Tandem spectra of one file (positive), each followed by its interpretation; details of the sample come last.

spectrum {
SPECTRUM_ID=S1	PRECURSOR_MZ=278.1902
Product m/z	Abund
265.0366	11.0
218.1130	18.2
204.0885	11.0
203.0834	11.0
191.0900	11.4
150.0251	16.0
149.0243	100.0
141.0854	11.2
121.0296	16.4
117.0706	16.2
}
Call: Tentative composition C20H24N+. Some main peaks are unassigned, so the spectrum may be mixed. Elutes at 7.4 min.

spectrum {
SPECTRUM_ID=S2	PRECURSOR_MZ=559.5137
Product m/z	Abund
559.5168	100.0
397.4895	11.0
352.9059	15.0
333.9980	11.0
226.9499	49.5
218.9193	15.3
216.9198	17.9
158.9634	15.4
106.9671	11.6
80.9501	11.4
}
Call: Reads as inorganic or metal-containing ion. Elutes at 12.8 min.

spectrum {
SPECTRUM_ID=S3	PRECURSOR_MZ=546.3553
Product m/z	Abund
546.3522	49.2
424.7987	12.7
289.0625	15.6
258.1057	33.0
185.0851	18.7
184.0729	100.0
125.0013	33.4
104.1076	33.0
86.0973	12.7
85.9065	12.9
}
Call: A weak lead: LPC 20:3, C28H52NO7P, [M+H]+. Elutes at 6.8 min.
Peak formulas, by exact mass: 546.3522 = precursor; 184.0729 = C5H15NO4P+; 104.1076 = C5H14NO+; 86.0973 = C5H12N+

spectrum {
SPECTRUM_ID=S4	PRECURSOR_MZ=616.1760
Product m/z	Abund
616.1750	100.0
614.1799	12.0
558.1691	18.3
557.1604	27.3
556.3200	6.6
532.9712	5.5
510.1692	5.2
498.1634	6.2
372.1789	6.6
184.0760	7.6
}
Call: No annotation. Elutes at 6.9 min.

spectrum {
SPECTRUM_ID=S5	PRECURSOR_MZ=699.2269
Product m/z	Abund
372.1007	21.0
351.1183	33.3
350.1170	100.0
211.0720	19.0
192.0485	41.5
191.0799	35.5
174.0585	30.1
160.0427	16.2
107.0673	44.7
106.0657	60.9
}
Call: Tentative composition C32H39N6O8S2+. Elutes at 3.2 min.
Peak formulas, by exact mass: 192.0485 = C10H10NOS+; 174.0585 = C7H12NO2S+; 160.0427 = C6H10NO2S+; 106.0657 = C7H8N+

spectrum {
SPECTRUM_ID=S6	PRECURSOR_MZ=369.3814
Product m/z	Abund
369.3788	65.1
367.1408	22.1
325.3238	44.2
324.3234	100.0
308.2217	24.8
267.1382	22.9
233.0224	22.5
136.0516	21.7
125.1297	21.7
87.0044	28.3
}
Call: Neutral losses: C2H7N to 324.3234. Elutes at 12.0 min.

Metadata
Species: Mus musculus
MS platform: maXis
Sex: female
Extract: ethanol-water (9:1)
Health: healthy
Method: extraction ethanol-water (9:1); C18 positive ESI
Genotype: germ free
Data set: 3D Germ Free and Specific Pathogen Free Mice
